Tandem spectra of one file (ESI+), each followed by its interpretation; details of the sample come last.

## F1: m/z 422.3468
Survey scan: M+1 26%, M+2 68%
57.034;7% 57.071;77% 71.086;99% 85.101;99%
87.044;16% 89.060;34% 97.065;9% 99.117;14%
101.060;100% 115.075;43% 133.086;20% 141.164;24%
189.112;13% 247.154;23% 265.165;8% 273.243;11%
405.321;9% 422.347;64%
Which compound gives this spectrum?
Ion formula probably C22H48NO6+. Confidence 0.52. Elutes at 859 s. Energy setting: 30.
Fragment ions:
  422.347 precursor
  405.321 C22H45O6+
  273.243 C16H33O3+
  265.165 C12H25O6+
  189.112 C9H17O4+
  141.164 C10H21+
  115.075 C6H11O2+
  101.060 C5H9O2+
  99.117 C7H15+
  97.065 C6H9O+
  87.044 C4H7O2+
  85.101 C6H13+
  71.086 C5H11+
  57.071 C4H9+
  57.034 C3H5O+

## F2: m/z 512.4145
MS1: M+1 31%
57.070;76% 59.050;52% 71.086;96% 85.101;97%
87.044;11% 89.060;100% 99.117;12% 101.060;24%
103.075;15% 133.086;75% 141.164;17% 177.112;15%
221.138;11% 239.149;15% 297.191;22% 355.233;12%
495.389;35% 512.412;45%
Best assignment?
Tentatively Dodecylheptaglycol, CCCCCCCCCCCCOCCOCCOCCOCCOCCOCCOCCO or a related isomer (C26H54O8, [M+NH4]+). Class: Organooxygen compounds. Confidence 0.51. Elutes at 859 s. Energy setting: 30.
Structure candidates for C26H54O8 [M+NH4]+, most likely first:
  Dodecylheptaglycol, CCCCCCCCCCCCOCCOCCOCCOCCOCCOCCOCCO 0.51
  something else 0.49
Fragment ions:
  512.412 precursor
  495.389 C26H55O8+
  355.233 C16H35O8+
  297.191 C13H29O7+
  239.149 C10H23O6+
  221.138 C10H21O5+
  177.112 C8H17O4+
  141.164 C10H21+
  103.075 C5H11O2+
  101.060 C5H9O2+
  99.117 C7H15+
  89.060 C4H9O2+
  87.044 C4H7O2+
  85.101 C6H13+
  71.086 C5H11+
  59.050 C3H7O+
  57.070 C4H9+

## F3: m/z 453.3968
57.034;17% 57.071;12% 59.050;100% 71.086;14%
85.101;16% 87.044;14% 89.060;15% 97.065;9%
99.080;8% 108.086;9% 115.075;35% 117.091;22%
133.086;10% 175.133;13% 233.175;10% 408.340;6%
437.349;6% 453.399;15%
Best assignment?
By mass alone: 117.091 C6H13O2+, 115.075 C6H11O2+, 99.080 C6H11O+, 97.065 C6H9O+, 89.060 C4H9O2+, 87.044 C4H7O2+, 85.101 C6H13+, 71.086 C5H11+, 59.050 C3H7O+, 57.071 C4H9+, 57.034 C3H5O+. The spectrum may be mixed. Elutes at 859 s. Energy setting: 30.

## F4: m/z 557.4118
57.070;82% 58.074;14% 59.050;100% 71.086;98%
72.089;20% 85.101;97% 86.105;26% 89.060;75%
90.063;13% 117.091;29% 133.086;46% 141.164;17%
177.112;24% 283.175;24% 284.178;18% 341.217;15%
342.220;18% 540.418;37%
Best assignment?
By mass alone: 141.164 C10H21+, 117.091 C6H13O2+, 89.060 C4H9O2+, 85.101 C6H13+, 71.086 C5H11+, 59.050 C3H7O+, 57.070 C4H9+. Commonly read as 89.060 (polyethylene glycol unit), though other structures fit. The spectrum may be mixed. Elutes at 859 s. Energy setting: 30.

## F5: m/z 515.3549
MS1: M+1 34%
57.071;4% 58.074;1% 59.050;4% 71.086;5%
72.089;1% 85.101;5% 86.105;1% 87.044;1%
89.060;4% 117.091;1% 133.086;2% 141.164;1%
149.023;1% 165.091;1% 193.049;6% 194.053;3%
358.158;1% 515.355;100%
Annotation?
By mass alone: 141.164 C10H21+, 89.060 C4H9O2+, 87.044 C4H7O2+, 85.101 C6H13+, 71.086 C5H11+, 59.050 C3H7O+, 57.071 C4H9+. Commonly read as 89.060 (polyethylene glycol unit), though other structures fit. Elutes at 860 s. Energy setting: 30.

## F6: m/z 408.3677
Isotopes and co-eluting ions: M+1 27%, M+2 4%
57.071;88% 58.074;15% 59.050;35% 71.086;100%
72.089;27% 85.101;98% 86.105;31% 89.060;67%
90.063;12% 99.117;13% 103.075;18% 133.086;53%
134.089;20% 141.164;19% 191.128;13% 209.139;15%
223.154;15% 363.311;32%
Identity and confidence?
Tentatively 2-[2-[2-(2-tetradecoxyethoxy)ethoxy]ethoxy]ethanol, CCCCCCCCCCCCCCOCCOCCOCCOCCO or a related isomer (C22H46O5, [M+NH4]+). Class: Organooxygen compounds. Confidence 0.51. Elutes at 860 s. Energy setting: 30.
Structure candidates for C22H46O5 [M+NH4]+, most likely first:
  2-[2-[2-(2-tetradecoxyethoxy)ethoxy]ethoxy]ethanol, CCCCCCCCCCCCCCOCCOCCOCCOCCO 0.38
  1-[2-[2-[2-(2-methoxyethoxy)ethoxy]ethoxy]ethoxy]tridecane, CCCCCCCCCCCCCOCCOCCOCCOCCOC 0.04
  something else 0.58
Fragment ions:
  363.311 C20H43O5+
  223.154 C10H23O5+
  209.139 C9H21O5+
  191.128 C9H19O4+
  141.164 C10H21+
  103.075 C5H11O2+
  99.117 C7H15+
  85.101 C6H13+
  71.086 C5H11+
  59.050 C3H7O+
  57.071 C4H9+

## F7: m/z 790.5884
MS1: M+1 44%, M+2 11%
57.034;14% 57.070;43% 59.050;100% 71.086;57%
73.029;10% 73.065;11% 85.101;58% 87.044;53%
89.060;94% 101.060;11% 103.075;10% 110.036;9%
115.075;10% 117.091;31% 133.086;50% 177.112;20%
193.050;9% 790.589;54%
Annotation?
Ion C39H84NO14+, likely [M+NH4]+ of C39H80O14; structure open. Confidence 0.78. Elutes at 860 s. Energy setting: 30.
Structure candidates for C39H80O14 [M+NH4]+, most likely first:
  CCCCCCCCCCOCC(C)OCC(C)OCC(C)OCCOCCOCCOCCOCCOCCOCCOCCOCCOCCO (in silico) 0.15
  CCCCCCCCCCCCCOCCOCCOCCOCCOCCOCCOCCOCCOCCOCCOCCOCCOCCO 0.03
  something else 0.82
Fragment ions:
  790.589 precursor
  193.050 C10H9O4+
  177.112 C8H17O4+
  117.091 C6H13O2+
  115.075 C6H11O2+
  103.075 C5H11O2+
  101.060 C5H9O2+
  89.060 C4H9O2+
  87.044 C4H7O2+
  85.101 C6H13+
  73.065 C4H9O+
  73.029 C3H5O2+
  71.086 C5H11+
  59.050 C3H7O+
  57.070 C4H9+
  57.034 C3H5O+

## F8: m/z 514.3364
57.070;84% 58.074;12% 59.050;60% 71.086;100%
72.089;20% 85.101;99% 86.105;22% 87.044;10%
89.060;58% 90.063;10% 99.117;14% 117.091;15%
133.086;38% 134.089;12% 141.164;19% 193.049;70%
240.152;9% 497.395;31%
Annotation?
Candidate ion formulas, none certain: C27H48NO8+ (74% of fragment height). If C27H48NO8+: main product ions: 193.049 C10H9O4+, 141.164 C10H21+, 117.091 C6H13O2+, 99.117 C7H15+, 87.044 C4H7O2+, 85.101 C6H13+, 71.086 C5H11+, 59.050 C3H7O+, 57.070 C4H9+. The spectrum may be mixed. Elutes at 860 s. Energy setting: 30.

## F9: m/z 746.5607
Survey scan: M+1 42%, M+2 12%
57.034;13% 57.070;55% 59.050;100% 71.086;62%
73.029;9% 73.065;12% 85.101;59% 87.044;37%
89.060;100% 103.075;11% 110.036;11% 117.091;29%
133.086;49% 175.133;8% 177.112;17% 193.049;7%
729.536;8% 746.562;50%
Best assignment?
Ion C37H80NO13+, likely [M+NH4]+ of C37H76O13; structure open. Confidence 0.83. Elutes at 860 s. Energy setting: 30.
Structure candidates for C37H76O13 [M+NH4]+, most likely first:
  CCCCCCCCCCOCC(C)OCC(C)OCC(C)OCCOCCOCCOCCOCCOCCOCCOCCOCCO (in silico) 0.18
  something else 0.82
Fragment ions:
  746.562 precursor
  729.536 C37H77O13+
  193.049 C10H9O4+
  177.112 C8H17O4+
  175.133 C9H19O3+
  117.091 C6H13O2+
  110.036 C6H6O2+•
  103.075 C5H11O2+
  89.060 C4H9O2+
  87.044 C4H7O2+
  85.101 C6H13+
  73.065 C4H9O+
  73.029 C3H5O2+
  71.086 C5H11+
  59.050 C3H7O+
  57.070 C4H9+
  57.034 C3H5O+

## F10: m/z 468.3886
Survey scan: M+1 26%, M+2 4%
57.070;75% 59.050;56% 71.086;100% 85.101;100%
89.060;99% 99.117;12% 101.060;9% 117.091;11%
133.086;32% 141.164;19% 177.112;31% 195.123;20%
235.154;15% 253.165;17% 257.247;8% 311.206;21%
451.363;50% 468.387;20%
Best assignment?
Tentatively Hexaethylene glycol monododecyl ether, CCCCCCCCCCCCOCCOCCOCCOCCOCCOCCO or a related isomer (C24H50O7, [M+NH4]+). Class: Organooxygen compounds. Confidence 0.54. Elutes at 861 s. Energy setting: 30.
Structure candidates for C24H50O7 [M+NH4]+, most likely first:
  Hexaethylene glycol monododecyl ether, CCCCCCCCCCCCOCCOCCOCCOCCOCCOCCO 0.54
  something else 0.46
Fragment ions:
  468.387 precursor
  451.363 C24H51O7+
  311.206 C14H31O7+
  257.247 C16H33O2+
  253.165 C11H25O6+
  235.154 C11H23O5+
  195.123 C8H19O5+
  141.164 C10H21+
  117.091 C6H13O2+
  101.060 C5H9O2+
  99.117 C7H15+
  85.101 C6H13+
  71.086 C5H11+
  59.050 C3H7O+
  57.070 C4H9+

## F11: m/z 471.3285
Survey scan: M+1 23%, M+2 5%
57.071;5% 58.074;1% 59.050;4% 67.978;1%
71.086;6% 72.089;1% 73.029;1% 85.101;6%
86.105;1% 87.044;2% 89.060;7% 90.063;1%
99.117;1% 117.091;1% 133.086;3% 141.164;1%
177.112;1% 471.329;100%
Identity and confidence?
Candidate ion formulas, none certain: C24H48NaO7+ (73% of fragment height). By mass alone: 141.164 C10H21+, 117.091 C6H13O2+, 99.117 C7H15+, 89.060 C4H9O2+, 87.044 C4H7O2+, 85.101 C6H13+, 73.029 C3H5O2+, 71.086 C5H11+, 59.050 C3H7O+, 57.071 C4H9+. Commonly read as 89.060 (polyethylene glycol unit), though other structures fit. Elutes at 861 s. Energy setting: 30.

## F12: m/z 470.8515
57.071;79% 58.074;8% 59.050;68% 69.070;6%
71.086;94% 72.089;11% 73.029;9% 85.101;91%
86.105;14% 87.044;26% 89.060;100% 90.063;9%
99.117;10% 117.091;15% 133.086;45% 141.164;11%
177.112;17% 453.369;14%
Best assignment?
By mass alone: 141.164 C10H21+, 117.091 C6H13O2+, 99.117 C7H15+, 89.060 C4H9O2+, 87.044 C4H7O2+, 85.101 C6H13+, 73.029 C3H5O2+, 71.086 C5H11+, 69.070 C5H9+, 59.050 C3H7O+, 57.071 C4H9+. Commonly read as 89.060 (polyethylene glycol unit), though other structures fit. The spectrum may be mixed. Elutes at 861 s. Energy setting: 30.

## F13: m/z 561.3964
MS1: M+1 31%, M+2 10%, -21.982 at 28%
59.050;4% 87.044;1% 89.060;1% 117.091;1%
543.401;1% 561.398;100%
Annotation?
Tentatively CCCCCCCCCCOCC(C)OCC(C)OCCOCCOCCOCCOCCOCCO or a related isomer (C28H58O9, [M+Na]+). Class: Organooxygen compounds. This ion alone may not settle the call. Confidence 0.50. Elutes at 862 s. Energy setting: 30.
Fragment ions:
  561.398 precursor
  117.091 C6H13O2+
  89.060 C4H9O2+
  87.044 C4H7O2+
  59.050 C3H7O+

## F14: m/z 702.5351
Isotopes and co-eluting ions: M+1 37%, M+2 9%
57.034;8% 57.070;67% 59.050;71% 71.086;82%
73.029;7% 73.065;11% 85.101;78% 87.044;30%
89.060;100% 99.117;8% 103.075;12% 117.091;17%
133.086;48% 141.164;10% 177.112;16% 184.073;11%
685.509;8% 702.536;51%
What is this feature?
Ion C35H76NO12+, likely [M+NH4]+ of C35H72O12; structure open. Class: Organooxygen compounds. Confidence 0.78. Elutes at 863 s. Energy setting: 30.
Structure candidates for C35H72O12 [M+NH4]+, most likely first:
  CCCCCCCCCCOCC(C)OCC(C)OCC(C)OCCOCCOCCOCCOCCOCCOCCOCCO (in silico) 0.15
  CCCCCCCCCCCCCOCCOCCOCCOCCOCCOCCOCCOCCOCCOCCOCCO 0.04
  something else 0.81
Fragment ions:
  702.536 precursor
  685.509 C35H73O12+
  184.073 C9H12O4+•
  177.112 C8H17O4+
  141.164 C10H21+
  117.091 C6H13O2+
  103.075 C5H11O2+
  99.117 C7H15+
  89.060 C4H9O2+
  87.044 C4H7O2+
  85.101 C6H13+
  73.065 C4H9O+
  73.029 C3H5O2+
  71.086 C5H11+
  59.050 C3H7O+
  57.070 C4H9+
  57.034 C3H5O+

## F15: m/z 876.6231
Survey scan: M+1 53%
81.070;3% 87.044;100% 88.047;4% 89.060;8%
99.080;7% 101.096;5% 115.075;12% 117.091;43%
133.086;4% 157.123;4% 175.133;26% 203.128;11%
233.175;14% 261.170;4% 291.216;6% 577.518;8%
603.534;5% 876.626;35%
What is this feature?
By mass alone: 117.091 C6H13O2+, 115.075 C6H11O2+, 99.080 C6H11O+, 89.060 C4H9O2+, 87.044 C4H7O2+. Elutes at 863 s. Energy setting: 30.

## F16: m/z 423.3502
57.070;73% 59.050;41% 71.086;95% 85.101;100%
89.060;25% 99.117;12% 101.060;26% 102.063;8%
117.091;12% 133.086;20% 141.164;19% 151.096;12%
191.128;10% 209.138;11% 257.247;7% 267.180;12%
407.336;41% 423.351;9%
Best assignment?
By mass alone: 141.164 C10H21+, 117.091 C6H13O2+, 101.060 C5H9O2+, 99.117 C7H15+, 89.060 C4H9O2+, 85.101 C6H13+, 71.086 C5H11+, 59.050 C3H7O+, 57.070 C4H9+. Commonly read as 89.060 (polyethylene glycol unit), though other structures fit. Elutes at 863 s. Energy setting: 30.

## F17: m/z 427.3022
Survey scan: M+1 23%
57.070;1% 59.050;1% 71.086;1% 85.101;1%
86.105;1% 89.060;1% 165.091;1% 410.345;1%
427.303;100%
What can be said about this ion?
Ion formula probably C22H44NaO6+. Confidence 0.60. Elutes at 864 s. Energy setting: 30.
Fragment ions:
  427.303 precursor
  165.091 C10H13O2+
  85.101 C6H13+
  71.086 C5H11+
  59.050 C3H7O+
  57.070 C4H9+

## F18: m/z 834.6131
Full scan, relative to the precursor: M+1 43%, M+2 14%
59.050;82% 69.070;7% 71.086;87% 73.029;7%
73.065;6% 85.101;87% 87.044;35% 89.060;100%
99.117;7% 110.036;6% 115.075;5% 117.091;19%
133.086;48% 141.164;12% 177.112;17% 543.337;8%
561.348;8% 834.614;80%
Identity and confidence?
Tentatively CCCCCCCCCCCCCOCCOCCOCCOCCOCCOCCOCCOCCOCCOCCOCCOCCOCCOCCO or a related isomer (C41H84O15, [M+NH4]+). Class: Organooxygen compounds. Confidence 0.52. Elutes at 864 s. Energy setting: 30.
Structure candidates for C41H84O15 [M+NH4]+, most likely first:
  CCCCCCCCCCCCCOCCOCCOCCOCCOCCOCCOCCOCCOCCOCCOCCOCCOCCOCCO 0.15
  CCCCCCCCCCOCC(C)OCC(C)OCC(C)OCCOCCOCCOCCOCCOCCOCCOCCOCCOCCOCCO (in silico) 0.10
  something else 0.75
Fragment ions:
  834.614 precursor
  561.348 C25H53O13+
  177.112 C8H17O4+
  141.164 C10H21+
  117.091 C6H13O2+
  115.075 C6H11O2+
  99.117 C7H15+
  89.060 C4H9O2+
  87.044 C4H7O2+
  85.101 C6H13+
  73.065 C4H9O+
  73.029 C3H5O2+
  71.086 C5H11+
  69.070 C5H9+
  59.050 C3H7O+

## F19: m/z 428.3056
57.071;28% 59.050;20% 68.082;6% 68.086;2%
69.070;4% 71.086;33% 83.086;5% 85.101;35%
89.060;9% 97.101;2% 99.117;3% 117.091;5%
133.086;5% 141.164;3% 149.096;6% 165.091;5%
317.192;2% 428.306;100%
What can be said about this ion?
By mass alone: 149.096 C10H13O+, 141.164 C10H21+, 99.117 C7H15+, 97.101 C7H13+, 89.060 C4H9O2+, 85.101 C6H13+, 83.086 C6H11+, 71.086 C5H11+, 69.070 C5H9+, 59.050 C3H7O+, 57.071 C4H9+. Commonly read as 89.060 (polyethylene glycol unit), though other structures fit. The spectrum may be mixed. Elutes at 865 s. Energy setting: 30.

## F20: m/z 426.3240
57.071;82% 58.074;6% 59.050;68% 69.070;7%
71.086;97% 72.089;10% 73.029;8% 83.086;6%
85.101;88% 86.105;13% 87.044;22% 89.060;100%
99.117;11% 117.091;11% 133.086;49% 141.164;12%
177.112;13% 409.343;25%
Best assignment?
By mass alone: 141.164 C10H21+, 99.117 C7H15+, 89.060 C4H9O2+, 87.044 C4H7O2+, 85.101 C6H13+, 83.086 C6H11+, 73.029 C3H5O2+, 71.086 C5H11+, 69.070 C5H9+, 59.050 C3H7O+, 57.071 C4H9+. Commonly read as 89.060 (polyethylene glycol unit), though other structures fit. The spectrum may be mixed. Elutes at 865 s. Energy setting: 30.

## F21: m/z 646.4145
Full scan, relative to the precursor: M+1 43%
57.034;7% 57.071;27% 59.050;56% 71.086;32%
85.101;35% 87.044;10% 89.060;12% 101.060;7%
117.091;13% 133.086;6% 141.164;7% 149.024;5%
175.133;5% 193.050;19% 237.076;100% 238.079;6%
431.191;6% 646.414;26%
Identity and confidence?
By mass alone: 141.164 C10H21+, 117.091 C6H13O2+, 101.060 C5H9O2+, 89.060 C4H9O2+, 87.044 C4H7O2+, 85.101 C6H13+, 71.086 C5H11+, 59.050 C3H7O+, 57.071 C4H9+, 57.034 C3H5O+. Elutes at 865 s. Energy setting: 30.

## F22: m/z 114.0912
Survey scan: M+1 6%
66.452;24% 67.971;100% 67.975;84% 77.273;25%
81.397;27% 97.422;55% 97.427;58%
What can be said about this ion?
Ion formula probably C6H12NO+. Much of the strong signal is not assigned to this ion. Elutes at 866 s. Energy setting: 30.

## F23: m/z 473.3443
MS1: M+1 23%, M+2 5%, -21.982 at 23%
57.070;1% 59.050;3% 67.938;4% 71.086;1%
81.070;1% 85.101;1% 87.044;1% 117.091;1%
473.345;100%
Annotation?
Ion C24H50NaO7+, likely [M+Na]+ of C24H50O7; structure open. Class: Organooxygen compounds. This ion alone may not settle the call. Confidence 0.90. Elutes at 866 s. Energy setting: 30.
Fragment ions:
  473.345 precursor
  117.091 C6H13O2+
  87.044 C4H7O2+
  85.101 C6H13+
  81.070 C6H9+
  71.086 C5H11+
  59.050 C3H7O+
  57.070 C4H9+

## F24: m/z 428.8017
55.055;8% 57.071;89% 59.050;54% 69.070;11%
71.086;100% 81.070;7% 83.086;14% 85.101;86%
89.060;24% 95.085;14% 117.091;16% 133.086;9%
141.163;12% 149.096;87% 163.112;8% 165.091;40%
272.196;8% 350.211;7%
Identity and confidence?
By mass alone: 163.112 C11H15O+, 149.096 C10H13O+, 141.163 C10H21+, 117.091 C6H13O2+, 95.085 C7H11+, 89.060 C4H9O2+, 85.101 C6H13+, 83.086 C6H11+, 81.070 C6H9+, 71.086 C5H11+, 69.070 C5H9+, 59.050 C3H7O+, 57.071 C4H9+, 55.055 C4H7+. Commonly read as 89.060 (polyethylene glycol unit), though other structures fit. The spectrum may be mixed. Elutes at 866 s. Energy setting: 30.

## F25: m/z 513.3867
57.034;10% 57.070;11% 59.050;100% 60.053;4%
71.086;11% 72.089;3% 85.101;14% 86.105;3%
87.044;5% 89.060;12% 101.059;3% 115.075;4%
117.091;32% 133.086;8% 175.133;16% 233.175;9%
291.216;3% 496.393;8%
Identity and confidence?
By mass alone: 117.091 C6H13O2+, 89.060 C4H9O2+, 85.101 C6H13+, 71.086 C5H11+, 59.050 C3H7O+, 57.070 C4H9+, 57.034 C3H5O+. The spectrum may be mixed. Elutes at 866 s. Energy setting: 30.

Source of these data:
MS platform: Thermo Scientific Q Exactive Plus
